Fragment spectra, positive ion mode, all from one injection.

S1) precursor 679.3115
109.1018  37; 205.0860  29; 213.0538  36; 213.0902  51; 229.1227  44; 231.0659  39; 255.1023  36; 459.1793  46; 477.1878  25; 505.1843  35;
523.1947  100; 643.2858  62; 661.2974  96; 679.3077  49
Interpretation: C38H47O11+; most likely C38H46O11 as [M+H]+. No structure assigned. Class: Benzopyrans. Estimated probability 0.84. Retention 4.2 min.
Fragment ions: m/z 679.3077 C38H47O11+ precursor | m/z 523.1947 C29H31O9+ loss of C9H16O2 | m/z 505.1843 C29H29O8+ loss of C9H18O3 | m/z 459.1793 C28H27O6+ | m/z 255.1023 C16H15O3+ | m/z 231.0659 C13H11O4+ | m/z 229.1227 C15H17O2+ | m/z 205.0860 C12H13O3+ | m/z 109.1018 C8H13+
Chance of each structure for C38H46O11 [M+H]+: CC(=CCC12OC(C)(C)C3CC(C=C4C(=O)c5c(O)c6c(c(CC(O)C(C)(C)O)c5OC431)OC(C)(CC=CC(C)(C)O)C=C6)C2=O)OC=O (0.19) | not listed (0.81)

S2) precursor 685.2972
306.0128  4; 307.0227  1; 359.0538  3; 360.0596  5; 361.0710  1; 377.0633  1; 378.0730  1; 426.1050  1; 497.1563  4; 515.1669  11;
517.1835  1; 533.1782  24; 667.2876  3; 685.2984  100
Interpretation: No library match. Candidate ion formulas, none certain: C35H45N2O12+ (score 0.33, explains 97%). Losses from the precursor: H2O to 667.2876. Retention 4.1 min.

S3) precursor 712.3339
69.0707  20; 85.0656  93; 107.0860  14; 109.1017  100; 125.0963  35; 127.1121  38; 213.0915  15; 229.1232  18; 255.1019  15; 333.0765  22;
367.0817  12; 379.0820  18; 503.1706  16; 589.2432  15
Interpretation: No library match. Formula: undetermined. Low-mass fragments fit 109.1017 C8H13+, 107.0860 C8H11+, 85.0656 C5H9O+, 69.0707 C5H9+. Retention 4.1 min.

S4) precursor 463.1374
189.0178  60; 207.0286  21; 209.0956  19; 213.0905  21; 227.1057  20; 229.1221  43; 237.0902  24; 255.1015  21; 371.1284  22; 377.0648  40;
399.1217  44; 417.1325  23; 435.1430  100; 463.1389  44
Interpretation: Tentative composition C26H23O8+. Estimated probability 0.56. Retention 4.1 min.
Fragment ions: m/z 463.1389 C26H23O8+ precursor | m/z 435.1430 C25H23O7+ loss of CO | m/z 417.1325 C25H21O6+ loss of CH2O2 | m/z 399.1217 C25H19O5+ loss of CH2O2 + H2O | m/z 377.0648 C21H13O7+ loss of C5H10O | m/z 371.1284 C24H19O4+ loss of C2H4O4 | m/z 255.1015 C16H15O3+ | m/z 229.1221 C15H17O2+ | m/z 213.0905 C14H13O2+ | m/z 209.0956 C15H13O+ | m/z 207.0286 C10H7O5+

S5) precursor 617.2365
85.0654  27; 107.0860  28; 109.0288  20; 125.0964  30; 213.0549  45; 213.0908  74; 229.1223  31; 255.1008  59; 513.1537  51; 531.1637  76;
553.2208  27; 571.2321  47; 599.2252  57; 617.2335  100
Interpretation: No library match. Candidate ion formulas, none certain: C28H42O13P+ (score 0.50, explains 100%); C33H38NaO10+ (score 0.26, explains 100%); C30H37N2O12+ (score 0.16, explains 100%). The first would be C28H41O13P as [M+H]+. If C28H42O13P+: main product ions: 599.2252 C28H40O12P+, 571.2321 C27H40O11P+, 553.2208 C27H38O10P+, 531.1637 C23H32O12P+, 513.1537 C23H30O11P+, 229.1223 C15H17O2+, 213.0908 C14H13O2+, 213.0549 C13H9O3+, 125.0964 C8H13O+, 109.0288 C6H5O2+, 107.0860 C8H11+, 85.0654 C5H9O+. Losses from the precursor: H2O to 599.2252, CH2O2 to 571.2321, CH2O2 + H2O to 553.2208. Retention 4.1 min.

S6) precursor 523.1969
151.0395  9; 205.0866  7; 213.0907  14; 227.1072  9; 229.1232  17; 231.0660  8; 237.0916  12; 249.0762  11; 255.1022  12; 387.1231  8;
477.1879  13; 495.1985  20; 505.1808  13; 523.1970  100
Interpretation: Tentative composition C29H31O9+. Estimated probability 0.80. Retention 4.1 min.
Fragment ions: m/z 523.1970 C29H31O9+ precursor | m/z 387.1231 C24H19O5+ loss of C5H12O4 | m/z 255.1022 C16H15O3+ | m/z 249.0762 C13H13O5+ | m/z 237.0916 C16H13O2+ | m/z 231.0660 C13H11O4+ | m/z 229.1232 C15H17O2+ | m/z 227.1072 C15H15O2+ | m/z 213.0907 C14H13O2+ | m/z 205.0866 C12H13O3+ | m/z 151.0395 C8H7O3+

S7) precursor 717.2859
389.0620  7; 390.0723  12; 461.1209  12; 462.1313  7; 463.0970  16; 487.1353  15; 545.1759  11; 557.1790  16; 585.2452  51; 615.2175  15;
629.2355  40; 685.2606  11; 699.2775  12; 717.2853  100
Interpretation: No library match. Candidate ion formulas, none certain: C35H45N2O14+ (score 0.29, explains 100%). Losses from the precursor: H2O to 699.2775, CH4O to 685.2606, C5H8O4 to 585.2452. Retention 4.1 min.

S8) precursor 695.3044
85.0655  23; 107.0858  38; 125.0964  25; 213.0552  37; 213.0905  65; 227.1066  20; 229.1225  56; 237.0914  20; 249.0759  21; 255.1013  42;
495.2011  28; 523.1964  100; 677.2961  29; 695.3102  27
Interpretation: Tentative composition C38H47O12+. Another ion of the same compound would help confirm this. Estimated probability 0.50. Retention 4.1 min.
Fragment ions: m/z 695.3102 C38H47O12+ precursor | m/z 677.2961 C38H45O11+ loss of H2O | m/z 523.1964 C29H31O9+ loss of C9H16O3 | m/z 495.2011 C28H31O8+ | m/z 255.1013 C16H15O3+ | m/z 249.0759 C13H13O5+ | m/z 237.0914 C16H13O2+ | m/z 229.1225 C15H17O2+ | m/z 227.1066 C15H15O2+ | m/z 213.0905 C14H13O2+ | m/z 213.0552 C13H9O3+ | m/z 125.0964 C8H13O+ | m/z 107.0858 C8H11+ | m/z 85.0655 C5H9O+

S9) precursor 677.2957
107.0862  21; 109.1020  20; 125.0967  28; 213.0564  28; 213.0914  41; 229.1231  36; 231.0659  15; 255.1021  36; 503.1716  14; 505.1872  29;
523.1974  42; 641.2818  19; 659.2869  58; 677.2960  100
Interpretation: C38H45O11+; most likely C38H44O11 as [M+H]+. No structure assigned. Estimated probability 0.74. Retention 4.1 min.
Fragment ions: m/z 677.2960 C38H45O11+ precursor | m/z 659.2869 C38H43O10+ loss of H2O | m/z 523.1974 C29H31O9+ loss of C9H14O2 | m/z 505.1872 C29H29O8+ loss of C9H16O3 | m/z 503.1716 C29H27O8+ loss of C9H18O3 | m/z 255.1021 C16H15O3+ | m/z 231.0659 C13H11O4+ | m/z 229.1231 C15H17O2+ | m/z 213.0914 C14H13O2+ | m/z 213.0564 C13H9O3+ | m/z 125.0967 C8H13O+ | m/z 109.1020 C8H13+ | m/z 107.0862 C8H11+

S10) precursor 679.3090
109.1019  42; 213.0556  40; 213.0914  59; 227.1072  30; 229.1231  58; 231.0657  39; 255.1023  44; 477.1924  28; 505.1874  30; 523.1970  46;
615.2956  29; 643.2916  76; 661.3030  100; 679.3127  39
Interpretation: C38H47O11+; most likely C38H46O11 as [M+H]+. No structure assigned. Class: Benzopyrans. Estimated probability 0.85. Retention 4.1 min.
Fragment ions: m/z 679.3127 C38H47O11+ precursor | m/z 661.3030 C38H45O10+ loss of H2O | m/z 643.2916 C38H43O9+ loss of 2 H2O | m/z 615.2956 C37H43O8+ loss of CH2O2 + H2O | m/z 523.1970 C29H31O9+ loss of C9H16O2 | m/z 505.1874 C29H29O8+ loss of C9H18O3 | m/z 477.1924 C28H29O7+ | m/z 255.1023 C16H15O3+ | m/z 231.0657 C13H11O4+ | m/z 229.1231 C15H17O2+ | m/z 227.1072 C15H15O2+ | m/z 213.0914 C14H13O2+ | m/z 213.0556 C13H9O3+ | m/z 109.1019 C8H13+
Chance of each structure for C38H46O11 [M+H]+: CC(=CCC12OC(C)(C)C3CC(C=C4C(=O)c5c(O)c6c(c(CC(O)C(C)(C)O)c5OC431)OC(C)(CC=CC(C)(C)O)C=C6)C2=O)OC=O (0.19) | not listed (0.81)

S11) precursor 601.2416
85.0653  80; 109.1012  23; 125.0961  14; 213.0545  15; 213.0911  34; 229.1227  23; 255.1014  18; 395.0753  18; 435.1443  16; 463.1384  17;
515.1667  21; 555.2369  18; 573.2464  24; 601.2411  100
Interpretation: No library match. Candidate ion formulas, none certain: C28H42O12P+ (score 0.56, explains 100%); C33H38NaO9+ (score 0.19, explains 100%); C30H37N2O11+ (score 0.15, explains 100%). The first would be C28H41O12P as [M+H]+. If C28H42O12P+: fragments: 573.2464 C27H42O11P+, 555.2369 C27H40O10P+, 515.1667 C23H32O11P+, 463.1384 C19H28O11P+, 395.0753 C14H20O11P+, 255.1014 C16H15O3+, 229.1227 C15H17O2+, 213.0911 C14H13O2+, 213.0545 C13H9O3+, 125.0961 C8H13O+, 109.1012 C8H13+, 85.0653 C5H9O+. Losses from the precursor: CO to 573.2464, CH2O2 to 555.2369. Retention 4.1 min.

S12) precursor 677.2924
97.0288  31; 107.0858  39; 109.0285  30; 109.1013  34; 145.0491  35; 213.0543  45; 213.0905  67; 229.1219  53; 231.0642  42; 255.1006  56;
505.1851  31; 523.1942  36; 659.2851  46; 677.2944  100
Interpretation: C38H45O11+; most likely C38H44O11 as [M+H]+. No structure assigned. Estimated probability 0.73. Retention 4.2 min.
Fragment ions: m/z 677.2944 C38H45O11+ precursor | m/z 659.2851 C38H43O10+ loss of H2O | m/z 505.1851 C29H29O8+ loss of C9H16O3 | m/z 229.1219 C15H17O2+ | m/z 213.0905 C14H13O2+ | m/z 213.0543 C13H9O3+ | m/z 145.0491 C6H9O4+ | m/z 109.1013 C8H13+ | m/z 109.0285 C6H5O2+ | m/z 107.0858 C8H11+ | m/z 97.0288 C5H5O2+

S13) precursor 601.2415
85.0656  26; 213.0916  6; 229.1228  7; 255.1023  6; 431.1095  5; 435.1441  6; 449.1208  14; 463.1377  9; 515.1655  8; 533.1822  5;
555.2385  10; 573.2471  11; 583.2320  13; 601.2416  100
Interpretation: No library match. Candidate ion formulas, none certain: C33H38NaO9+ (score 0.69, explains 95%). The first would be C33H38O9 as [M+Na]+. If C33H38NaO9+: main product ions: 583.2320 C33H36NaO8+, 573.2471 C32H38NaO8+, 555.2385 C32H36NaO7+, 449.1208 C23H22NaO8+, 431.1095 C23H20NaO7+, 255.1023 C16H15O3+, 229.1228 C15H17O2+, 213.0916 C14H13O2+, 85.0656 C5H9O+. Losses from the precursor: H2O to 583.2320, CO to 573.2471, CH2O2 to 555.2385, C5H8 to 533.1822. Retention 4.1 min.

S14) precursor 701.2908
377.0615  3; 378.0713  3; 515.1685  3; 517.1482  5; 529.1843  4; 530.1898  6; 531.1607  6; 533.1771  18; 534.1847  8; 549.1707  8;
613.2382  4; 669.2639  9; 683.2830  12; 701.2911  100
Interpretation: C38H46NaO11+; most likely C38H46O11 as [M+Na]+. No structure assigned. Another ion of the same compound would help confirm this. Estimated probability 0.76. Retention 4.1 min.
Fragment ions: m/z 701.2911 C38H46NaO11+ precursor | m/z 683.2830 C38H44NaO10+ loss of H2O | m/z 534.1847 C28H31NaO9+• | m/z 533.1771 C28H30NaO9+ loss of C10H16O2 | m/z 530.1898 C29H31NaO8+• | m/z 378.0713 C19H15NaO7+•

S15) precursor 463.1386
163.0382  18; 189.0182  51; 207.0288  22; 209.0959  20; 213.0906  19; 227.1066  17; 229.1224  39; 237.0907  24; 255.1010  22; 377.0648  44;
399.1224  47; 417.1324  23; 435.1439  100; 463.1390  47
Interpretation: Tentative composition C26H23O8+. Estimated probability 0.56. Retention 4.1 min.
Fragment ions: m/z 463.1390 C26H23O8+ precursor | m/z 435.1439 C25H23O7+ loss of CO | m/z 417.1324 C25H21O6+ loss of CH2O2 | m/z 399.1224 C25H19O5+ loss of CH2O2 + H2O | m/z 377.0648 C21H13O7+ loss of C5H10O | m/z 255.1010 C16H15O3+ | m/z 237.0907 C16H13O2+ | m/z 229.1224 C15H17O2+ | m/z 227.1066 C15H15O2+ | m/z 213.0906 C14H13O2+ | m/z 209.0959 C15H13O+ | m/z 207.0288 C10H7O5+

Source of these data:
Source: Garcinia hanburyi
Mass spectrometer: Q Exactive
Method: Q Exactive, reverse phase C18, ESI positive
Extract: ethyl acetate (100%)
Material: leaves
Dataset: sdiv ecometabolomics toydataset
